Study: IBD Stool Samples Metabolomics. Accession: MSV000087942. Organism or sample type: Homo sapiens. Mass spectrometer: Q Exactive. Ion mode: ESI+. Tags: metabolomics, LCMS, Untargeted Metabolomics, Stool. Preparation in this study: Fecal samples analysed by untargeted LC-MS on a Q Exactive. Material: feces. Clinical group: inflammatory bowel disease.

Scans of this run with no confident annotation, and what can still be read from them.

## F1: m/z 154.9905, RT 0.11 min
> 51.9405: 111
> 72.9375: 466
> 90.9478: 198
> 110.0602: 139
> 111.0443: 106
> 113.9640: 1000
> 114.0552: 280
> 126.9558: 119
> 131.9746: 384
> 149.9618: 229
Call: Likely iron adduct ion: FeC4H7N2O+.

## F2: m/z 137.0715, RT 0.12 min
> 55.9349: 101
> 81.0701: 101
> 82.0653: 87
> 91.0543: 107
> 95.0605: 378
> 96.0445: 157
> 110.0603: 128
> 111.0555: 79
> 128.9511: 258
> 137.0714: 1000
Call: Tentative composition C7H9N2O+. This scan alone may not settle the call.
Peak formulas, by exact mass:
m/z 137.0714 C7H9N2O+ precursor
m/z 111.0555 C5H7N2O+ (C2H2 lost)
m/z 110.0603 C6H8NO+ (HCN lost)
m/z 96.0445 C5H6NO+ (C2H3N lost)
m/z 95.0605 C5H7N2+ (C2H2O lost)
m/z 82.0653 C5H8N+ (C2HNO lost)
m/z 81.0701 C6H9+ (CN2O lost)

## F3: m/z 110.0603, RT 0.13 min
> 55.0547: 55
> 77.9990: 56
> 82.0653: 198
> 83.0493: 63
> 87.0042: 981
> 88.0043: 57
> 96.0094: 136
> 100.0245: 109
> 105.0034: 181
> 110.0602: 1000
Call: Tentative composition C6H8NO+. This scan alone may not settle the call. Much of the strong signal is not assigned to this ion.

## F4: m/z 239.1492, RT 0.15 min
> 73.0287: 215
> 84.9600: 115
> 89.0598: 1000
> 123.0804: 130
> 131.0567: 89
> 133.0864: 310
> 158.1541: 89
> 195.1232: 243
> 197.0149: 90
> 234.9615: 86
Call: [M+H]+ of C10H22O6; best candidate, uncertain: pentaethylene glycol, OCCOCCOCCOCCOCCO.
Chance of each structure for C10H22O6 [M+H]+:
58% pentaethylene glycol, OCCOCCOCCOCCOCCO
42% not listed
Peak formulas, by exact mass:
m/z 195.1232 C8H19O5+ (C2H4O lost)
m/z 133.0864 C6H13O3+ (C4H10O3 lost)
m/z 123.0804 C8H11O+ (C2H12O5 lost)
m/z 89.0598 C4H9O2+ (C6H14O4 lost)
m/z 73.0287 C3H5O2+ (C7H18O4 lost)

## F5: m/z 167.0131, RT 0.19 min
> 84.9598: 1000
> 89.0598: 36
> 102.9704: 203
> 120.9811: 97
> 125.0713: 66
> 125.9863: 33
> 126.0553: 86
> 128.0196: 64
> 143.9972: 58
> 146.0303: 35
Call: Likely calcium adduct ion: CaC5H7N2O2+.

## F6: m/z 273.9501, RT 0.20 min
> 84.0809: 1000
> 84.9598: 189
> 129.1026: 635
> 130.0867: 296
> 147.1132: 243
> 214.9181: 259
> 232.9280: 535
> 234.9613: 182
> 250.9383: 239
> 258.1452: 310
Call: Reads as inorganic or metal-containing ion. This scan alone may not settle the call.

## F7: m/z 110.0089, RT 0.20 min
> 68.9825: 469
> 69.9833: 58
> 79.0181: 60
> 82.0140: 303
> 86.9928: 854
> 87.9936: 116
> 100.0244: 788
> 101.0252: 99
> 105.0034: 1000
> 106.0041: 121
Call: Likely magnesium adduct ion: MgC3H4NO2+.

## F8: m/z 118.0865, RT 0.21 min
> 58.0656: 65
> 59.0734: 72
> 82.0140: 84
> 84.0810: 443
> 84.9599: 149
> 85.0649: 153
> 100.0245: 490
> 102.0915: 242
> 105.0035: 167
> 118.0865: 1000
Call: The ion is C5H12NO2+.

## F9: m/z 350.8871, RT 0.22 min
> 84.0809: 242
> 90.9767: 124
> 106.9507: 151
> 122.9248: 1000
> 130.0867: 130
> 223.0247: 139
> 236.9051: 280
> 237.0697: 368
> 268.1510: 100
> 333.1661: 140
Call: Reads as inorganic or metal-containing ion.

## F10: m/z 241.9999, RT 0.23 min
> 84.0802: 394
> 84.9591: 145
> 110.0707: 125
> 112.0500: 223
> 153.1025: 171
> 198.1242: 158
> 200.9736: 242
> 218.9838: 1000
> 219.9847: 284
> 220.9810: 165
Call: Reads as inorganic or metal-containing ion. This scan alone may not settle the call.

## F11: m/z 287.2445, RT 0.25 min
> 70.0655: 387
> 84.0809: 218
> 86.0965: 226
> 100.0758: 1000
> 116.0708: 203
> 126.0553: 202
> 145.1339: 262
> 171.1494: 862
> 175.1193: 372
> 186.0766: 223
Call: Ranked ion formulas (unconfirmed): C14H31N4O2+ (76% of fragment height). Top candidate: [M+H]+ of C14H30N4O2. If C14H31N4O2+: main product ions: 175.1193 C6H15N4O2+, 171.1494 C9H19N2O+, 145.1339 C7H17N2O+, 126.0553 C6H8NO2+, 116.0708 C5H10NO2+, 100.0758 C5H10NO+, 86.0965 C5H12N+, 84.0809 C5H10N+, 70.0655 C4H8N+.

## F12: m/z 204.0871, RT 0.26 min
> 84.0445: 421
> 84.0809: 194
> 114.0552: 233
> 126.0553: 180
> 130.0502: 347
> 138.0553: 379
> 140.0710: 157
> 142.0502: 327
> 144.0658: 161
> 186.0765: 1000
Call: Likely formula C8H13NO5 ([M+H]+, ion C8H14NO5+). Class: Carboxylic acids and derivatives.
Peak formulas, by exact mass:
m/z 186.0765 C8H12NO4+ (H2O lost)
m/z 144.0658 C6H10NO3+ (C2H4O2 lost)
m/z 142.0502 C6H8NO3+ (C2H6O2 lost)
m/z 140.0710 C7H10NO2+ (CH2O2 + H2O lost)
m/z 138.0553 C7H8NO2+ (CH6O3 lost)
m/z 130.0502 C5H8NO3+ (C3H6O2 lost)
m/z 126.0553 C6H8NO2+ (C2H6O3 lost)
m/z 114.0552 C5H8NO2+ (C3H6O3 lost)
m/z 84.0809 C5H10N+ (C3H4O5 lost)
m/z 84.0445 C4H6NO+ (C4H8O4 lost)

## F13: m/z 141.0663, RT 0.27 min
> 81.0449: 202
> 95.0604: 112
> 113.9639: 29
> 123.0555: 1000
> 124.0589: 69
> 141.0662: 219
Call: [M+H]+ of C6H8N2O2; best candidate, uncertain: imidazole propionate, O=C(O)CCc1c[nH]cn1. Class: Azoles.
Chance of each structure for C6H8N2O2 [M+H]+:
53% imidazole propionate, O=C(O)CCc1c[nH]cn1
5% 2-(1,2-dihydropyrazin-2-yl)acetic acid, O=C(O)CC1C=NC=CN1
42% not listed
Peak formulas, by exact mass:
m/z 141.0662 C6H9N2O2+ precursor
m/z 123.0555 C6H7N2O+ (H2O lost)
m/z 95.0604 C5H7N2+ (CH2O2 lost)
m/z 81.0449 C4H5N2+ (C2H4O2 lost)

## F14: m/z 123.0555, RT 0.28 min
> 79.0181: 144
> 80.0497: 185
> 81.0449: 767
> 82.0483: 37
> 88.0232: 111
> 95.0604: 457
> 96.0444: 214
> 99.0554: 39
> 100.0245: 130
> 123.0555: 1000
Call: Likely formula C6H6N2O ([M+H]+, ion C6H7N2O+).
Chance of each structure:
40% 2-Acetylpyrazine, CC(=O)c1cnccn1 as [M+H]+
7% imidazole propionate, O=C(O)CCc1c[nH]cn1 as [M+H-H2O]+
53% not listed
Peak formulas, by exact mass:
m/z 123.0555 C6H7N2O+ precursor
m/z 96.0444 C5H6NO+ (HCN lost)
m/z 95.0604 C5H7N2+ (CO lost)
m/z 81.0449 C4H5N2+ (C2H2O lost)
m/z 80.0497 C5H6N+ (HNCO lost)
m/z 79.0181 C5H3O+ (CH4N2 lost)

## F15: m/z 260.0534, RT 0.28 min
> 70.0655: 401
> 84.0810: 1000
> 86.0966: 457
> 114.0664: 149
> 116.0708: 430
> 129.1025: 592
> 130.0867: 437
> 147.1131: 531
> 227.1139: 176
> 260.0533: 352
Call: Tentative composition C6H15NO8P+. The call may need more than this one scan.
Chance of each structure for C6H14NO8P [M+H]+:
46% glycero-3-phosphoserine, NC(COP(=O)(O)OCC(O)CO)C(=O)O
54% not listed
Peak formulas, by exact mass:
m/z 260.0533 C6H15NO8P+ precursor
m/z 130.0867 C6H12NO2+ (H3O6P lost)
m/z 116.0708 C5H10NO2+ (CH5O6P lost)
m/z 86.0966 C5H12N+ (CH3O8P lost)
m/z 84.0810 C5H10N+ (CH5O8P lost)
m/z 70.0655 C4H8N+ (C2H7O8P lost)

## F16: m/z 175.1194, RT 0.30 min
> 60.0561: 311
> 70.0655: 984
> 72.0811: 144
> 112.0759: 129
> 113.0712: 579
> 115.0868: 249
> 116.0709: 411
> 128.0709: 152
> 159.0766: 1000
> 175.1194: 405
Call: [M+H]+ of C6H14N4O2, probably Arginine, NC(N)=NCCCC(N)C(=O)O. Class: Carboxylic acids and derivatives.
Chance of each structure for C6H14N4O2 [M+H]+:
89% Arginine, NC(N)=NCCCC(N)C(=O)O
11% not listed
Peak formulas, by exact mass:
m/z 175.1194 C6H15N4O2+ precursor
m/z 116.0709 C5H10NO2+ (piece *CCCC(N)C(=O)O)
m/z 115.0868 C5H11N2O+ (CH4N2O lost)
m/z 113.0712 C5H9N2O+ (CH6N2O lost)
m/z 72.0811 C4H10N+ (C2H5N3O2 lost)
m/z 70.0655 C4H8N+ (C2H7N3O2 lost)

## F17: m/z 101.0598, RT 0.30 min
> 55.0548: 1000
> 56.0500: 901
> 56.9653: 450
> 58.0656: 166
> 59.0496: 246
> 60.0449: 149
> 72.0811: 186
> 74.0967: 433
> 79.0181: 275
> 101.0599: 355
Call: Likely formula C5H8O2 ([M+H]+, ion C5H9O2+).

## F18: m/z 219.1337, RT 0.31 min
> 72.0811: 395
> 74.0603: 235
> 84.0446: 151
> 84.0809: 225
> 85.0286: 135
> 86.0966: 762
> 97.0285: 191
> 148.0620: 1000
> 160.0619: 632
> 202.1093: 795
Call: Likely formula C9H18N2O4 ([M+H]+, ion C9H19N2O4+).

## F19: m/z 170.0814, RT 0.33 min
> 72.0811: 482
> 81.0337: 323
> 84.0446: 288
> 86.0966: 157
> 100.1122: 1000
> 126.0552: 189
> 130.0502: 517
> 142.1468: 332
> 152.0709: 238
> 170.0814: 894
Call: The ion is C8H12NO3+.
Peak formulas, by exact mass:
m/z 170.0814 C8H12NO3+ precursor
m/z 152.0709 C8H10NO2+ (H2O lost)
m/z 130.0502 C5H8NO3+ (C3H4 lost)
m/z 126.0552 C6H8NO2+ (C2H4O lost)
m/z 86.0966 C5H12N+ (C3O3 lost)
m/z 84.0446 C4H6NO+ (C4H6O2 lost)
m/z 81.0337 C5H5O+ (C3H7NO2 lost)
m/z 72.0811 C4H10N+ (C4H2O3 lost)

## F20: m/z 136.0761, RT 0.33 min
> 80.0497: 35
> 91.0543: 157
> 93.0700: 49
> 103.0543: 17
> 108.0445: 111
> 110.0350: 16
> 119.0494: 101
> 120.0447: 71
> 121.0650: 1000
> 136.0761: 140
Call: The ion is C8H10NO+. May be an in-source fragment.

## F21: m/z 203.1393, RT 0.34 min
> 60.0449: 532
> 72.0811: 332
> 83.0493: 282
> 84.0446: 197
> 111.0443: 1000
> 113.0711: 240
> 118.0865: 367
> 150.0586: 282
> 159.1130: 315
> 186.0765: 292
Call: Tentative composition C9H19N2O3+.
Peak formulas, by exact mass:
m/z 159.1130 C7H15N2O2+ (C2H4O lost)
m/z 118.0865 C5H12NO2+ (C4H7NO lost)
m/z 113.0711 C5H9N2O+ (C4H10O2 lost)
m/z 111.0443 C6H7O2+ (C3H12N2O lost)
m/z 84.0446 C4H6NO+ (C5H13NO2 lost)
m/z 83.0493 C5H7O+ (C4H12N2O2 lost)
m/z 72.0811 C4H10N+ (C5H9NO3 lost)
m/z 60.0449 C2H6NO+ (C7H13NO2 lost)

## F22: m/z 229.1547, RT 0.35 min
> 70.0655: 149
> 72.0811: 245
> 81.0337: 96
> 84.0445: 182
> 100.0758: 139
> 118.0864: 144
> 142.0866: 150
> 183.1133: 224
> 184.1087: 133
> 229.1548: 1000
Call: [M]+ of C11H21N2O3; best candidate, uncertain: Tmap, CC(C(=O)N1CCCC1C(=O)[O-])[N+](C)(C)C. Class: Carboxylic acids and derivatives.
Chance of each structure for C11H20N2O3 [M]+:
66% Tmap, CC(C(=O)N1CCCC1C(=O)[O-])[N+](C)(C)C
34% not listed
Peak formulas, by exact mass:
m/z 229.1548 C11H21N2O3+ precursor
m/z 183.1133 C9H15N2O2+ (C2H6O lost)
m/z 142.0866 C7H12NO2+ (C4H9NO lost)
m/z 118.0864 C5H12NO2+ (C6H9NO lost)
m/z 100.0758 C5H10NO+ (C6H11NO2 lost)
m/z 84.0445 C4H6NO+ (C7H15NO2 lost)
m/z 81.0337 C5H5O+ (C6H16N2O2 lost)
m/z 72.0811 C4H10N+ (C7H11NO3 lost)
m/z 70.0655 C4H8N+ (C7H13NO3 lost)

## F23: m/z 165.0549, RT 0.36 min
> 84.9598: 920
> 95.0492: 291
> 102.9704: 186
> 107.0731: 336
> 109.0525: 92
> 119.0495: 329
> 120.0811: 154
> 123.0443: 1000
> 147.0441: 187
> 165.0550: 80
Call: Precursor loses H2O to 147.0441, C2H2O to 123.0443, CH2O2 to 119.0495. By mass alone: 123.0443 C7H7O2+, 95.0492 C6H7O+.

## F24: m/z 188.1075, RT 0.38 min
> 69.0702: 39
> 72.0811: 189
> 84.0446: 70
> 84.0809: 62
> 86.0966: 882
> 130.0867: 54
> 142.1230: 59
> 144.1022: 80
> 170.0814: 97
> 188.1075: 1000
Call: Ranked ion formulas (unconfirmed): C12H14NO+ (52% of fragment height). If C12H14NO+: fragments: 84.0809 C5H10N+, 84.0446 C4H6NO+, 72.0811 C4H10N+, 69.0702 C5H9+.

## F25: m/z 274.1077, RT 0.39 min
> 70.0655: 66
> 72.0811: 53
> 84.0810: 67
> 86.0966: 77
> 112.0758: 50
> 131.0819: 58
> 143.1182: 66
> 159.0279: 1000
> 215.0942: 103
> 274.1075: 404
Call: By mass alone: 143.1182 C7H15N2O+, 131.0819 C5H11N2O2+, 86.0966 C5H12N+, 84.0810 C5H10N+, 72.0811 C4H10N+, 70.0655 C4H8N+.

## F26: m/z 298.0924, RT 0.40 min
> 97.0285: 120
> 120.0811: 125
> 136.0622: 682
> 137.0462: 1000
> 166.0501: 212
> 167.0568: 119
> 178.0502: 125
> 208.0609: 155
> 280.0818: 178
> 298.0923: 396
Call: The ion is C13H16NO7+. This scan alone may not settle the call.

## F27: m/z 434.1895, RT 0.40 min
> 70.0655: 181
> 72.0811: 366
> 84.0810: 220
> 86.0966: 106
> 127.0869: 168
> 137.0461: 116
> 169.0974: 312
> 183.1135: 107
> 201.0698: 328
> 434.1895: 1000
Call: Likely formula C17H31N5O4S2 ([M+H]+, ion C17H32N5O4S2+). This scan alone may not settle the call.
Peak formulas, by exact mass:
m/z 434.1895 C17H32N5O4S2+ precursor
m/z 183.1135 C9H15N2O2+
m/z 169.0974 C8H13N2O2+
m/z 127.0869 C6H11N2O+
m/z 86.0966 C5H12N+
m/z 84.0810 C5H10N+
m/z 72.0811 C4H10N+
m/z 70.0655 C4H8N+

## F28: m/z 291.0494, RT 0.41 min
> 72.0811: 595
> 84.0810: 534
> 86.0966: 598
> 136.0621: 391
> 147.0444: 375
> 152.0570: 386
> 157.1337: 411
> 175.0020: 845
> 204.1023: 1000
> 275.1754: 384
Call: Tentative composition C10H12KN4O4+. This scan alone may not settle the call.
Peak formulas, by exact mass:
m/z 84.0810 C5H10N+
m/z 72.0811 C4H10N+

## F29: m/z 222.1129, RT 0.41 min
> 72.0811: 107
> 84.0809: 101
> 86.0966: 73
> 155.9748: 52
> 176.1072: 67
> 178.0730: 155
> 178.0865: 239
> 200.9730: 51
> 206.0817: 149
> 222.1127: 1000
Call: Likely formula C12H15NO3 ([M+H]+, ion C12H16NO3+).
Peak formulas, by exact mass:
m/z 222.1127 C12H16NO3+ precursor
m/z 206.0817 C11H12NO3+ (CH4 lost)
m/z 178.0865 C10H12NO2+ (C2H4O lost)
m/z 176.1072 C11H14NO+ (CH2O2 lost)
m/z 86.0966 C5H12N+ (C7H4O3 lost)
m/z 84.0809 C5H10N+ (C7H6O3 lost)
m/z 72.0811 C4H10N+ (C8H6O3 lost)

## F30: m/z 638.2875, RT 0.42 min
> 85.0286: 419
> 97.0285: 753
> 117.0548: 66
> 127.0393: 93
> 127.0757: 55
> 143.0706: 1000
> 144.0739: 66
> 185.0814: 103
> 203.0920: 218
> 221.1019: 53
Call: Likely formula C24H44O18 ([M+NH4]+, ion C24H48NO18+). Class: Organooxygen compounds.
Peak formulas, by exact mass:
m/z 221.1019 C9H17O6+
m/z 203.0920 C9H15O5+
m/z 185.0814 C9H13O4+
m/z 143.0706 C7H11O3+
m/z 127.0757 C7H11O2+
m/z 127.0393 C6H7O3+
m/z 117.0548 C5H9O3+
m/z 97.0285 C5H5O2+
m/z 85.0286 C4H5O2+

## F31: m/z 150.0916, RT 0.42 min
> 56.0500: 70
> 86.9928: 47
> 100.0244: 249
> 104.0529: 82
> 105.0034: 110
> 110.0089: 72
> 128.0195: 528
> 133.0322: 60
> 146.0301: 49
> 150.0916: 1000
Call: Tentative composition C9H12NO+. Another ion of the same compound would help confirm this.

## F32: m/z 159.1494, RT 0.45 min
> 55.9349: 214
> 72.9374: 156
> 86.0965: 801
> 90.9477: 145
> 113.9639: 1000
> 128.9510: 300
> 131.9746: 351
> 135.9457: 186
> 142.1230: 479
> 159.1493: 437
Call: [M+H]+ of C8H18N2O, probably C3:0 Cadaverine, CCC(=O)NCCCCCN. Much of the strong signal is not assigned to this ion.

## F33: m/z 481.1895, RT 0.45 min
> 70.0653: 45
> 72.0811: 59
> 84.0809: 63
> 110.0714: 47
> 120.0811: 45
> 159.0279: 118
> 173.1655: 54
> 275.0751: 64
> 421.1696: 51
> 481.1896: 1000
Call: Precursor loses C2H4O2 to 421.1696. By mass alone: 173.1655 C9H21N2O+, 120.0811 C8H10N+, 110.0714 C5H8N3+, 84.0809 C5H10N+, 72.0811 C4H10N+, 70.0653 C4H8N+.

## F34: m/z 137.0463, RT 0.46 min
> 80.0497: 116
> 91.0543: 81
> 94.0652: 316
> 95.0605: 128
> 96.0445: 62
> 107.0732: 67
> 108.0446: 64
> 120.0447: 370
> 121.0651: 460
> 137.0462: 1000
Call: Tentative composition C5H5N4O+.
